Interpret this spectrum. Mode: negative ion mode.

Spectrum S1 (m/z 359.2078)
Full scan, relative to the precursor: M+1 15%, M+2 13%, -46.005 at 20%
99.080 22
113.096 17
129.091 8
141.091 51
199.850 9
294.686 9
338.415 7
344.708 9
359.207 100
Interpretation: Tentative composition C18H31O7-. This scan alone may not settle the call. Observed at 1.6 min. CE 21.5.

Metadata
Organism or sample type: Solanum lycopersicum
MS platform: Thermo Q Exactive Plus Orbitrap
Material: roots
Treatment: hypoxia (48 h waterlogging)
Extract: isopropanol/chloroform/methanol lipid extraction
Method: C30 reversed phase, negative mode
Strain: Moneymaker
Data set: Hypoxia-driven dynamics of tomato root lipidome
